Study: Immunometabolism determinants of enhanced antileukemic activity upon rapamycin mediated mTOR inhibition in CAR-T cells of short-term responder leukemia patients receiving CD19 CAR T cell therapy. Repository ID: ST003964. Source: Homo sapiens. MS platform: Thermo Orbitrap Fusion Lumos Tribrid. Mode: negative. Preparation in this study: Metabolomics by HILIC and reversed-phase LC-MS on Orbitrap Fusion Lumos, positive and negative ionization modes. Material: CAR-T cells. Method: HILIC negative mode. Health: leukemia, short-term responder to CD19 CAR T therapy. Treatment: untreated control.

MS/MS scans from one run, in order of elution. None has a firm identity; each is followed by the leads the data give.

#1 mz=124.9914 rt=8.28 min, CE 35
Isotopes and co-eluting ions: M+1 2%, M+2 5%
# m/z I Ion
79.957 10000
124.991 2678 C2H5O4S- (precursor)
94.981 2322 CH3O3S- (CH2O lost)
106.981 512 C2H3O3S- (H2O lost)
Likely Isethionic acid, O=S(=O)(O)CCO (C2H6O4S, [M-H]-). Likely class: Organic sulfonic acids and derivatives. (p = 0.89).
Possible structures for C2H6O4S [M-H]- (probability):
- Isethionic acid, O=S(=O)(O)CCO (0.89)
- other (0.11)

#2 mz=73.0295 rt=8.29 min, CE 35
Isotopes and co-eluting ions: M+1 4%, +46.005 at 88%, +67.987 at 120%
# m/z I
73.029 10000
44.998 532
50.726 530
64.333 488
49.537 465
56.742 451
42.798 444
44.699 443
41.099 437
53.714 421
Composition C3H5O2-; not identified further. A better scan would help confirm this.

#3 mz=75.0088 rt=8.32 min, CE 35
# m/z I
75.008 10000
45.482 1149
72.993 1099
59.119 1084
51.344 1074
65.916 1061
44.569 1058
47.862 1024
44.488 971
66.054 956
Ion C2H3O3-, likely [M-H]- of C2H4O3; structure open.

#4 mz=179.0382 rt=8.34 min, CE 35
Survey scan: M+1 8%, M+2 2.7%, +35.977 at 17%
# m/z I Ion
59.014 10000 C2H3O2- (C4H8O2S lost)
92.027 221
Ion C6H11O4S-, likely [M-H]- of C6H12O4S; structure open. A better scan would help confirm this. (p = 0.88)

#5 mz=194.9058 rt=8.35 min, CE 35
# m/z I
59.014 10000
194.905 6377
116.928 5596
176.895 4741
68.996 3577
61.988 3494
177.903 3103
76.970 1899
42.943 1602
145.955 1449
Likely iron adduct ion: FeC2H3O5S-. A better scan would help confirm this. (p = 0.77)

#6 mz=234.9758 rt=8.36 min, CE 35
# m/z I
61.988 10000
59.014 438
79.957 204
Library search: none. Tentative formulas, best first: C6H4ClN2O6- (score 0.22, explains 84%). The spectrum may be mixed.

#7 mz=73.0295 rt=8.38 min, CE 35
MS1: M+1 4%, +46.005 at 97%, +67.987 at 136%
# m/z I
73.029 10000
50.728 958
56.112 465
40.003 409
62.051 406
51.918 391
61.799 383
Tentative composition C3H5O2-.

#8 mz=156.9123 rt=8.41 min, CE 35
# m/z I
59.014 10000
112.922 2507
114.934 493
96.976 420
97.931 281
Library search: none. No formula scored well. The spectrum may be mixed.

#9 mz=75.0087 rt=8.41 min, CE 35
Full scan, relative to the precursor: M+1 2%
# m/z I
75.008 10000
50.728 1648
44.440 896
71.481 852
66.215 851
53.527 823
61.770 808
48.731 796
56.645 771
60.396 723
Composition C2H3O3-; not identified further. A better scan would help confirm this.

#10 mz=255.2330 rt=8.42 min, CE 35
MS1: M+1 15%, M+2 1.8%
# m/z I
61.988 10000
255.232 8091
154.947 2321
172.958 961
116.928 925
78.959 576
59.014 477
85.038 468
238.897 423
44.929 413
Composition C16H31O2-; not identified further. Much of the strong signal is not assigned to this ion.

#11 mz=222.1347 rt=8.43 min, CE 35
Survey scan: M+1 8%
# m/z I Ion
59.014 10000 C2H3O2- (C7H17NO3 lost)
61.988 400
123.902 242
Tentative composition C9H20NO5-. (p = 0.89)

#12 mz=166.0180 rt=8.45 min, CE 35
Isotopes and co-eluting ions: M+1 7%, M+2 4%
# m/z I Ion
79.957 10000
166.017 1737 C4H8NO4S- (precursor)
80.965 1248 HO3S- (C4H7NO lost)
106.981 971 C2H3O3S- (C2H5NO lost)
41.998 745 CNO- (C3H8O3S lost)
102.056 385
100.079 321
100.040 315
67.933 293
58.030 276
[M-H]- of C4H9NO4S; best candidate, uncertain: N-Acetyltaurine, CC(=O)NCCS(=O)(=O)O. (p = 0.70).
Possible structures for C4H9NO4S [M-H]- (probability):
- N-Acetyltaurine, CC(=O)NCCS(=O)(=O)O (0.70)
- other (0.30)

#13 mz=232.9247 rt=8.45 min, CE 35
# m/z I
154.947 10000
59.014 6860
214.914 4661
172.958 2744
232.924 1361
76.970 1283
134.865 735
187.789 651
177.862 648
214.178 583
Reads as inorganic or metal-containing ion. (p = 0.80)

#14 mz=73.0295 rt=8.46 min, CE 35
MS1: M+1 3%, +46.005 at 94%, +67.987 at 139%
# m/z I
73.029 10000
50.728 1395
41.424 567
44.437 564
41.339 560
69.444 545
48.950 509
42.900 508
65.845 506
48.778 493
Composition C3H5O2-; not identified further. A better scan would help confirm this.

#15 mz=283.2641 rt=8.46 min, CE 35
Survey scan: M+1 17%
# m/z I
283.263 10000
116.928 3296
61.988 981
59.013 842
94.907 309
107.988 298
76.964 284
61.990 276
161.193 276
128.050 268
Tentative composition C18H35O2-.

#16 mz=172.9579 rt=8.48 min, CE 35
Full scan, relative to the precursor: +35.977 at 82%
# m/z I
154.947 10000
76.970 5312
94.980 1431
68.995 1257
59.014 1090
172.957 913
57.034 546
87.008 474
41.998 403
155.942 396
Reads as inorganic or metal-containing ion. (p = 0.80)

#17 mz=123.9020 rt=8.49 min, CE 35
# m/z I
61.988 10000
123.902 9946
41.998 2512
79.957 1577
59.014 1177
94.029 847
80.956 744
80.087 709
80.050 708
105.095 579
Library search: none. No formula scored well.

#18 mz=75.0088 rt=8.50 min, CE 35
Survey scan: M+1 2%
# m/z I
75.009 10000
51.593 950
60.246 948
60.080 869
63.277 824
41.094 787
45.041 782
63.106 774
Composition C2H3O3-; not identified further. A better scan would help confirm this.

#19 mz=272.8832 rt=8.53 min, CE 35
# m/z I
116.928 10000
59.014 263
Reads as inorganic or metal-containing ion. A better scan would help confirm this. (p = 0.78)

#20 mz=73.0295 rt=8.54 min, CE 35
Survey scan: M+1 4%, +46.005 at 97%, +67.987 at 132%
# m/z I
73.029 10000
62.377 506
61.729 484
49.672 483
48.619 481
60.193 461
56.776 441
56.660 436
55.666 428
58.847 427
Composition C3H5O2-; not identified further. A better scan would help confirm this.

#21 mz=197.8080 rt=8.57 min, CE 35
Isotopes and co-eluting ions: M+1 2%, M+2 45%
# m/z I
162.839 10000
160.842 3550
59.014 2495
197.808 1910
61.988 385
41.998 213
Reads as inorganic or metal-containing ion. (p = 0.80)

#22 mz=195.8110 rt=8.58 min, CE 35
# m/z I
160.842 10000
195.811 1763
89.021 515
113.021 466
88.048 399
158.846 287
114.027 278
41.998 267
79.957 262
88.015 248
Reads as inorganic or metal-containing ion. A better scan would help confirm this. (p = 0.78)

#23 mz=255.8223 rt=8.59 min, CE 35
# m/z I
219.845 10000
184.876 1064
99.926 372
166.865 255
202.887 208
Reads as inorganic or metal-containing ion. (p = 0.80)

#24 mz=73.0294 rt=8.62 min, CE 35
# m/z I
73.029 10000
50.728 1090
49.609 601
Composition C3H5O2-; not identified further. A better scan would help confirm this. The spectrum may be mixed.

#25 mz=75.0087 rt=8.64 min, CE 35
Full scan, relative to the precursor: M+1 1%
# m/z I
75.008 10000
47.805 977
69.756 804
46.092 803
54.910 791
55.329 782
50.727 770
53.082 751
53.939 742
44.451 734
Composition C2H3O3-; not identified further.

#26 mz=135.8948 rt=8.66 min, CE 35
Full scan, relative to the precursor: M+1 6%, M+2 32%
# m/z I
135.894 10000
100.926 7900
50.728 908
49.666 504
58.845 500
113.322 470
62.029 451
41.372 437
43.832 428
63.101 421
Reads as inorganic or metal-containing ion. A better scan would help confirm this. (p = 0.78)

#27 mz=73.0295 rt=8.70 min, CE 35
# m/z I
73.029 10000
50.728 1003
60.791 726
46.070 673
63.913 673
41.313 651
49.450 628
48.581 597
Composition C3H5O2-; not identified further. A better scan would help confirm this. The spectrum may be mixed.

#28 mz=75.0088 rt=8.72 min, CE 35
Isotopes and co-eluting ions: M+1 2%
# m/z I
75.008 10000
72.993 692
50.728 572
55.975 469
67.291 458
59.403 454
Ion C2H3O3-, likely [M-H]- of C2H4O3; structure open.

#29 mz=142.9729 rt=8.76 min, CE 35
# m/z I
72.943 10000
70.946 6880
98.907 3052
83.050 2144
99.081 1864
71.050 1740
Reads as inorganic or metal-containing ion. (p = 0.80)

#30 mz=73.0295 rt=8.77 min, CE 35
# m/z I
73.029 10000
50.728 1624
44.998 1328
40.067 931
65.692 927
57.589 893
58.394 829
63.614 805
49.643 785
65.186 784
Composition C3H5O2-; not identified further. A better scan would help confirm this. The spectrum may be mixed.
